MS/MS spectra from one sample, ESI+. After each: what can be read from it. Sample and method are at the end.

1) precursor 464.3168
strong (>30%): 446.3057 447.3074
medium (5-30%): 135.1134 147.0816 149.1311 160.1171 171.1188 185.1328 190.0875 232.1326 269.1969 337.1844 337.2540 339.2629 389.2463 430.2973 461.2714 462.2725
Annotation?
Best ion formula, uncertain: C21H47NNaO8+. Another ion of the same compound would help confirm this. RT 4.2 min.
Fragment ions: 446.3057: C21H45NNaO7+ (loss of H2O); 389.2463: C18H38NaO7+ (loss of C3H9NO); 337.2540: C17H37O6+; 185.1328: C14H17+; 149.1311: C11H17+

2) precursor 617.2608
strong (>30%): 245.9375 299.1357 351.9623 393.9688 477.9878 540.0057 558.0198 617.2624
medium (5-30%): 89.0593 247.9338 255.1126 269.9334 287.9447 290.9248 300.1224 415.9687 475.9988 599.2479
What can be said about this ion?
Precursor loses H2O to 599.2479. Small ions: 89.0593 C4H9O2+. Often a marker: 89.0593 (polyethylene glycol unit); isomers are possible. No formula scored well. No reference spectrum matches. RT 4.3 min.

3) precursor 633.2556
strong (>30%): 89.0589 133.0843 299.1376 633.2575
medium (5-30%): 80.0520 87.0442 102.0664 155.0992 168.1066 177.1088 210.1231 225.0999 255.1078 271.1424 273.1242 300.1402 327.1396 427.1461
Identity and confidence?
Small ions: 89.0589 C4H9O2+, 87.0442 C4H7O2+. Often a marker: 89.0589 (polyethylene glycol unit); isomers are possible. No formula scored well. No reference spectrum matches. RT 4.4 min.

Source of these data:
Organism: Homo sapiens
Instrument: maXis impact HD
Run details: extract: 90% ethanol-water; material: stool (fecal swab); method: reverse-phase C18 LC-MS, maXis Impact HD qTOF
Data set: American Gut Phase 1 - Metabolomics
